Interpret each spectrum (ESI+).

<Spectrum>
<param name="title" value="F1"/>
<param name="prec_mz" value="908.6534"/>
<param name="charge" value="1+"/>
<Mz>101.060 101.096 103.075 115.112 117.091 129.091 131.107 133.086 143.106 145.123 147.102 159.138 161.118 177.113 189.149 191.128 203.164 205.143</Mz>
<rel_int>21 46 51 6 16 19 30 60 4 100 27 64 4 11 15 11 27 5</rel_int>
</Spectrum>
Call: Small ions: 159.138 C9H19O2+, 147.102 C7H15O3+, 145.123 C8H17O2+, 133.086 C6H13O3+, 131.107 C7H15O2+, 129.091 C7H13O2+, 115.112 C7H15O+. Possible markers: 133.086 (polyethylene glycol unit). RT 256 s.

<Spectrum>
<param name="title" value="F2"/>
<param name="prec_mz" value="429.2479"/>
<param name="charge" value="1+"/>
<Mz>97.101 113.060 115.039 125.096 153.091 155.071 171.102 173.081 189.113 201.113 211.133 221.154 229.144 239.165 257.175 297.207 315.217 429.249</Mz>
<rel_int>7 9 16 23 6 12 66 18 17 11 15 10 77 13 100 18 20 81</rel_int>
<label>"C7H13+" "C6H9O2+" "C5H7O3+" "C8H13O+" "C9H13O2+" "C8H11O3+" "C9H15O3+" "C8H13O4+" "C9H17O4+" "C10H17O4+" "C12H19O3+" "C14H21O2+" "C12H21O4+" "C14H23O3+" "C14H25O4+" "C17H29O4+" "C17H31O5+" "C22H37O8+ precursor"</label>
</Spectrum>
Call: C22H37O8+; most likely C22H36O8 as [M+H]+. No structure assigned. RT 296 s.

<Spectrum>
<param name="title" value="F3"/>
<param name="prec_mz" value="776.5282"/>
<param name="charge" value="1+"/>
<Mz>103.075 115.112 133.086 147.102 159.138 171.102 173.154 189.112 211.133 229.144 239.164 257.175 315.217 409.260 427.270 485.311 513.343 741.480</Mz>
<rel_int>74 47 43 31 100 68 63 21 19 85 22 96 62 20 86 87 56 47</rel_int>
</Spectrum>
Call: Small ions: 173.154 C10H21O2+, 171.102 C9H15O3+, 159.138 C9H19O2+, 147.102 C7H15O3+, 133.086 C6H13O3+. Possible markers: 133.086 (polyethylene glycol unit). RT 297 s.

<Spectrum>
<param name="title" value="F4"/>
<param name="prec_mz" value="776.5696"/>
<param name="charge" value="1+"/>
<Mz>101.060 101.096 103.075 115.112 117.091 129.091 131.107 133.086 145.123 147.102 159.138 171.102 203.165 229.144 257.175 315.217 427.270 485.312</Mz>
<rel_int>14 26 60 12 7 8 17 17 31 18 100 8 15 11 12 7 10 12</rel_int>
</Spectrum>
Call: Small ions: 171.102 C9H15O3+, 159.138 C9H19O2+, 147.102 C7H15O3+, 145.123 C8H17O2+, 133.086 C6H13O3+, 131.107 C7H15O2+, 129.091 C7H13O2+. Possible markers: 133.086 (polyethylene glycol unit). RT 285 s.

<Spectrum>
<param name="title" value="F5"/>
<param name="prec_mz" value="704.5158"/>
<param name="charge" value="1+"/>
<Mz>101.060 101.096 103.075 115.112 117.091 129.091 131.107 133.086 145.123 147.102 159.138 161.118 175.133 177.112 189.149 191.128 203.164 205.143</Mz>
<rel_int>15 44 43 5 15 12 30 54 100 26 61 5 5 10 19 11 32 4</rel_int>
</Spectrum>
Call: Small ions: 161.118 C8H17O3+, 159.138 C9H19O2+, 147.102 C7H15O3+, 145.123 C8H17O2+, 133.086 C6H13O3+, 131.107 C7H15O2+, 117.091 C6H13O2+. Possible markers: 133.086 (polyethylene glycol unit). RT 245 s.

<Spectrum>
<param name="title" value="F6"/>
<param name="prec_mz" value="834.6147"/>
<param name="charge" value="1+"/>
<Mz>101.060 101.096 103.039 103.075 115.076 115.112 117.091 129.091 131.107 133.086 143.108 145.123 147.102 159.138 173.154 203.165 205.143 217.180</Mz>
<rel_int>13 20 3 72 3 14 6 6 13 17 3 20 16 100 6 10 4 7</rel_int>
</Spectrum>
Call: Small ions: 159.138 C9H19O2+, 147.102 C7H15O3+, 145.123 C8H17O2+, 133.086 C6H13O3+, 131.107 C7H15O2+, 129.091 C7H13O2+, 117.091 C6H13O2+, 115.112 C7H15O+. Possible markers: 133.086 (polyethylene glycol unit). RT 303 s.

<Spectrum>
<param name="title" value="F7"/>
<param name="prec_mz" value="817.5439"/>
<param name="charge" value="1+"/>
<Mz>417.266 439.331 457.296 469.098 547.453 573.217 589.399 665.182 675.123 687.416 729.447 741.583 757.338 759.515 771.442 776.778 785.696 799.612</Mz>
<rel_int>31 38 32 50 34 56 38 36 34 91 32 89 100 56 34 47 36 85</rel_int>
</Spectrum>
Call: Tentative composition C42H77N2O13+. Another ion of the same compound would help confirm this. RT 316 s.

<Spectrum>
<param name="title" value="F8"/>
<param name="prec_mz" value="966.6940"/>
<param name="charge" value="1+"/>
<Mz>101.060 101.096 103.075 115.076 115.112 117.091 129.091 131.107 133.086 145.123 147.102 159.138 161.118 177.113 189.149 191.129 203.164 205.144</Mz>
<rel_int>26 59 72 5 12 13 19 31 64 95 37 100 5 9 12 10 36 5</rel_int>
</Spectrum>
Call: Small ions: 161.118 C8H17O3+, 159.138 C9H19O2+, 147.102 C7H15O3+, 145.123 C8H17O2+, 133.086 C6H13O3+, 131.107 C7H15O2+, 129.091 C7H13O2+. Possible markers: 133.086 (polyethylene glycol unit). RT 270 s.

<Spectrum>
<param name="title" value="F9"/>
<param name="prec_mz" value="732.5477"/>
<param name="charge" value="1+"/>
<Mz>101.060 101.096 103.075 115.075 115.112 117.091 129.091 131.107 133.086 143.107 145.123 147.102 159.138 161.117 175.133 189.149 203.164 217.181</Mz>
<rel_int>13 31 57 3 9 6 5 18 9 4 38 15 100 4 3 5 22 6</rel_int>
<label>"C5H9O2+" "C6H13O+" "C5H11O2+" "" "C7H15O+" "C6H13O2+" "C7H13O2+" "C7H15O2+" "C6H13O3+" "C8H15O2+" "C8H17O2+" "C7H15O3+" "C9H19O2+" "" "" "C10H21O3+" "C11H23O3+" "C12H25O3+"</label>
</Spectrum>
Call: Tentative composition C36H78NO13+. Likely class: Organooxygen compounds. RT 293 s.

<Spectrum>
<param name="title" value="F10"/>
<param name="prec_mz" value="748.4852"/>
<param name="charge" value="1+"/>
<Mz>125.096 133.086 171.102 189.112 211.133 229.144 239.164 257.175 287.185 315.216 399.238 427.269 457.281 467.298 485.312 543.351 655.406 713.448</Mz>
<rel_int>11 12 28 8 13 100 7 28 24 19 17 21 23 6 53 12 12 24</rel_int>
<label>"C8H13O+" "C6H13O3+" "C9H15O3+" "C9H17O4+" "C12H19O3+" "C12H21O4+" "C14H23O3+" "C14H25O4+" "C15H27O5+" "C17H31O5+" "C21H35O7+" "C23H39O7+" "C24H41O8+" "C26H43O7+" "C26H45O8+" "C29H51O9+" "C35H59O11+ (loss of C3H11NO2)" "C38H65O12+ (loss of H2O + NH3)"</label>
</Spectrum>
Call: Tentative composition C38H70NO13+. RT 269 s.

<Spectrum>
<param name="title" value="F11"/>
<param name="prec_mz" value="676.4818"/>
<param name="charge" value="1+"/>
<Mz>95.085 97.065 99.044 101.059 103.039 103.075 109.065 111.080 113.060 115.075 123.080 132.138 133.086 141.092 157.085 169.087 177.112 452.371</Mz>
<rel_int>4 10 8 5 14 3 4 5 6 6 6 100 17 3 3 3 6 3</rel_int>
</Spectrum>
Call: Formula candidates: C36H70NO8S+ 0.81; C39H66NO8+ 0.13. Top candidate: [M+H]+ of C36H69NO8S. Under C36H70NO8S+: peaks explained: 132.138 C7H18NO+, 123.080 C8H11O+, 115.075 C6H11O2+, 113.060 C6H9O2+, 111.080 C7H11O+, 109.065 C7H9O+, 103.039 C4H7O3+, 101.059 C5H9O2+, 99.044 C5H7O2+, 97.065 C6H9O+, 95.085 C7H11+. RT 326 s.

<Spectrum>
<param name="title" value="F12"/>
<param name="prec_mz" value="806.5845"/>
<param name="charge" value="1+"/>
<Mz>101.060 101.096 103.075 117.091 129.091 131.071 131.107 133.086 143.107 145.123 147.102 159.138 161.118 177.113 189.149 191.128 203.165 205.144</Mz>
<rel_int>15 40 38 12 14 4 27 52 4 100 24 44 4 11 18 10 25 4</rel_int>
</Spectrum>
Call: Small ions: 159.138 C9H19O2+, 147.102 C7H15O3+, 145.123 C8H17O2+, 133.086 C6H13O3+, 131.107 C7H15O2+, 129.091 C7H13O2+, 117.091 C6H13O2+. Possible markers: 133.086 (polyethylene glycol unit). RT 250 s.

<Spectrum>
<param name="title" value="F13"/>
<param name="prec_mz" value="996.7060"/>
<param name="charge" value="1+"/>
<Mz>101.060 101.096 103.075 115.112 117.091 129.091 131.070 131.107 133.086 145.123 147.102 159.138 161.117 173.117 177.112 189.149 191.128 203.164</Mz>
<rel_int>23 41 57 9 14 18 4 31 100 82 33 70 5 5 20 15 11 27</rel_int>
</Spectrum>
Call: Small ions: 173.117 C9H17O3+, 145.123 C8H17O2+, 133.086 C6H13O3+, 131.107 C7H15O2+, 129.091 C7H13O2+. Possible markers: 133.086 (polyethylene glycol unit). RT 248 s.

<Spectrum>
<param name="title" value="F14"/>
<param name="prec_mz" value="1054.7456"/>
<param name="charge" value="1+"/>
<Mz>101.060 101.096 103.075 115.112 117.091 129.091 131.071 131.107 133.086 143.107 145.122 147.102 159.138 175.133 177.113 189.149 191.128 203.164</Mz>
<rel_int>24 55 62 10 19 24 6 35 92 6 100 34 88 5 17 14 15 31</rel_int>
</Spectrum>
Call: Small ions: 159.138 C9H19O2+, 147.102 C7H15O3+, 145.122 C8H17O2+, 143.107 C8H15O2+, 133.086 C6H13O3+, 131.107 C7H15O2+, 131.071 C6H11O3+, 129.091 C7H13O2+, 115.112 C7H15O+. Possible markers: 133.086 (polyethylene glycol unit). RT 257 s.

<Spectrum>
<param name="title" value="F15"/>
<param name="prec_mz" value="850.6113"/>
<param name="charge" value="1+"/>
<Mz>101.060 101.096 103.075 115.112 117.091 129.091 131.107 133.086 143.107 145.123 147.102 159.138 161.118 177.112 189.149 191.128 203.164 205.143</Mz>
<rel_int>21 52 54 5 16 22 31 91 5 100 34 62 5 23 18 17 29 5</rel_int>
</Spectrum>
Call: Small ions: 161.118 C8H17O3+, 159.138 C9H19O2+, 147.102 C7H15O3+, 145.123 C8H17O2+, 143.107 C8H15O2+, 133.086 C6H13O3+, 131.107 C7H15O2+, 129.091 C7H13O2+. Possible markers: 133.086 (polyethylene glycol unit). RT 247 s.

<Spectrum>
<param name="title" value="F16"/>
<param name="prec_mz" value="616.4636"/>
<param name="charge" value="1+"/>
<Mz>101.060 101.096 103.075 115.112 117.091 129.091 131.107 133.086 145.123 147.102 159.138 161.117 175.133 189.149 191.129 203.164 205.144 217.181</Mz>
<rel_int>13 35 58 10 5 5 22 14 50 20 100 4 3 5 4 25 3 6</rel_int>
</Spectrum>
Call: Small ions: 159.138 C9H19O2+, 147.102 C7H15O3+, 145.123 C8H17O2+, 133.086 C6H13O3+, 129.091 C7H13O2+. Formula candidates: C34H66NO6S+ 0.12. RT 260 s.

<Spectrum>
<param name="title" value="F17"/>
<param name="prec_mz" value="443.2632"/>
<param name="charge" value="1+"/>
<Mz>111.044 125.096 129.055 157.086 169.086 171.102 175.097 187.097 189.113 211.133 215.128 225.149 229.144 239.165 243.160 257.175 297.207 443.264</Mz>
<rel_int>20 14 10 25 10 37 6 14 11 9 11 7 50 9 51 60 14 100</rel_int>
<label>"C6H7O2+" "C8H13O+" "C6H9O3+" "C8H13O3+" "C9H13O3+" "C9H15O3+" "C8H15O4+" "C9H15O4+" "C9H17O4+" "C12H19O3+" "C11H19O4+" "C13H21O3+" "C12H21O4+" "C14H23O3+" "C13H23O4+" "C14H25O4+" "C17H29O4+" "C23H39O8+ precursor"</label>
</Spectrum>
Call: Tentative composition C23H39O8+. RT 313 s.

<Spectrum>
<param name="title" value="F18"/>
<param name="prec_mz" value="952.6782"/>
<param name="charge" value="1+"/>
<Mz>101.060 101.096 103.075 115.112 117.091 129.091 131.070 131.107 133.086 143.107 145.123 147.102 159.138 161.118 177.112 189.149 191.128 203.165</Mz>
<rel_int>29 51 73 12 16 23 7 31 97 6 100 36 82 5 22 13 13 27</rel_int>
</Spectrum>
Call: Small ions: 159.138 C9H19O2+, 147.102 C7H15O3+, 145.123 C8H17O2+, 143.107 C8H15O2+, 133.086 C6H13O3+, 131.107 C7H15O2+, 131.070 C6H11O3+, 129.091 C7H13O2+, 117.091 C6H13O2+. Possible markers: 133.086 (polyethylene glycol unit). RT 253 s.

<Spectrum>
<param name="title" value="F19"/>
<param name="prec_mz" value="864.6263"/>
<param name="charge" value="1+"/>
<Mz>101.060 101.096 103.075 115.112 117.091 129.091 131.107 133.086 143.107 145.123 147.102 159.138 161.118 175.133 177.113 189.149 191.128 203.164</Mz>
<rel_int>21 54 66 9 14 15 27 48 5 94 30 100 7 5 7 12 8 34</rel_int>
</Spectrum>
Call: Small ions: 161.118 C8H17O3+, 159.138 C9H19O2+, 147.102 C7H15O3+, 145.123 C8H17O2+, 133.086 C6H13O3+, 131.107 C7H15O2+, 115.112 C7H15O+. Possible markers: 133.086 (polyethylene glycol unit). RT 264 s.

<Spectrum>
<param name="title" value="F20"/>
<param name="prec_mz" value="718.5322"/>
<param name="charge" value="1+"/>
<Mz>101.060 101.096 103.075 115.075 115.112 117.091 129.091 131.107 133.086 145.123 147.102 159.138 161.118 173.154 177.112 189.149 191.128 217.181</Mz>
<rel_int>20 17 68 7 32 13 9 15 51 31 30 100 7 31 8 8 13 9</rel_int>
<label>"C5H9O2+" "C6H13O+" "C5H11O2+" "C6H11O2+" "C7H15O+" "C6H13O2+" "C7H13O2+" "C7H15O2+" "C6H13O3+" "C8H17O2+" "C7H15O3+" "C9H19O2+" "C8H17O3+" "C10H21O2+" "C8H17O4+" "C10H21O3+" "C9H19O4+" "C12H25O3+"</label>
</Spectrum>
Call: Tentatively CCCCCCCCCCCOCCOCCOCCOCCOCCOCCOCCOCCOCCOCCOCCOCCO or a related isomer (C35H72O13, [M+NH4]+). RT 278 s.

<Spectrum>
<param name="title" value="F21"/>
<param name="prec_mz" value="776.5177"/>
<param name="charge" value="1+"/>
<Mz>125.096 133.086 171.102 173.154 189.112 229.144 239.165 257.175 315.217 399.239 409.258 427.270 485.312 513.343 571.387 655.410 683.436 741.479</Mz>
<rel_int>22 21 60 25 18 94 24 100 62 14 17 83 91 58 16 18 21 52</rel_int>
<label>"C8H13O+" "C6H13O3+" "C9H15O3+" "C10H21O2+" "C9H17O4+" "C12H21O4+" "C14H23O3+" "C14H25O4+" "C17H31O5+" "C21H35O7+" "C23H37O6+" "C23H39O7+" "C26H45O8+" "C28H49O8+" "C31H55O9+" "" "C37H63O11+ (loss of C3H11NO2)" "C40H69O12+ (loss of H2O + NH3)"</label>
</Spectrum>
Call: C40H74NO13+; most likely C40H70O13 as [M+NH4]+. No structure assigned. RT 307 s.

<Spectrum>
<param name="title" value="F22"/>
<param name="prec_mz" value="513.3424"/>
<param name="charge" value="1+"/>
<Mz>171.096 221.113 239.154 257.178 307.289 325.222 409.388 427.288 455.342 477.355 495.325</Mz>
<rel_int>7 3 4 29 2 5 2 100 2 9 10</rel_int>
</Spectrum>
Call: Tentative composition C28H49O8+. This scan alone may not settle the call. RT 321 s.

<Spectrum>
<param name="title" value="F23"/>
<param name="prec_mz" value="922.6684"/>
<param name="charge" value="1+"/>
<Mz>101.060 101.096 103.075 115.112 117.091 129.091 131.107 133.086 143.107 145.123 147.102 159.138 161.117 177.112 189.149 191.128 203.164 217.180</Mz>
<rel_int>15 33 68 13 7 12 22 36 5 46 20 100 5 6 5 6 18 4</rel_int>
<label>"C5H9O2+" "C6H13O+" "C5H11O2+" "C7H15O+" "C6H13O2+" "C7H13O2+" "C7H15O2+" "C6H13O3+" "C8H15O2+" "C8H17O2+" "C7H15O3+" "C9H19O2+" "C8H17O3+" "C8H17O4+" "C10H21O3+" "C9H19O4+" "C11H23O3+" ""</label>
</Spectrum>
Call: Tentative composition C45H96NO17+. RT 281 s.

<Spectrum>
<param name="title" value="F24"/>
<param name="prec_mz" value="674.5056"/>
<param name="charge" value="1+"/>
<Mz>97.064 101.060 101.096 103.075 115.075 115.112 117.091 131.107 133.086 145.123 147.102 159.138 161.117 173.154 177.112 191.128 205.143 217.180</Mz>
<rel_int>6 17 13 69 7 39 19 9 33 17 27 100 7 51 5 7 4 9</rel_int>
<label>"C6H9O+" "C5H9O2+" "C6H13O+" "C5H11O2+" "C6H11O2+" "C7H15O+" "C6H13O2+" "C7H15O2+" "C6H13O3+" "C8H17O2+" "C7H15O3+" "C9H19O2+" "C8H17O3+" "C10H21O2+" "C8H17O4+" "C9H19O4+" "C10H21O4+" "C12H25O3+"</label>
</Spectrum>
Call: C33H72NO12+; most likely C33H68O12 as [M+NH4]+. No structure assigned. Likely class: Organooxygen compounds. RT 288 s.

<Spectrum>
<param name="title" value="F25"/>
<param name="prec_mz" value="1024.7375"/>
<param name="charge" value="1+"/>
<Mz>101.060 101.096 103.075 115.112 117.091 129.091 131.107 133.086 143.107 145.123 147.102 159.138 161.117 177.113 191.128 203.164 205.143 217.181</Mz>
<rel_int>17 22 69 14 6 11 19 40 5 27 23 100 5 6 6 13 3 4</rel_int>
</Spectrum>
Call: Small ions: 159.138 C9H19O2+, 147.102 C7H15O3+, 145.123 C8H17O2+, 133.086 C6H13O3+, 129.091 C7H13O2+, 117.091 C6H13O2+, 115.112 C7H15O+. Possible markers: 133.086 (polyethylene glycol unit). RT 289 s.

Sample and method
Source: Homo sapiens
Acquired on: LTQ Velos ETD
Method: LC-MS/MS lipidomics positive mode
Clinical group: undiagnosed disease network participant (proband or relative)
Material: blood plasma
Dataset: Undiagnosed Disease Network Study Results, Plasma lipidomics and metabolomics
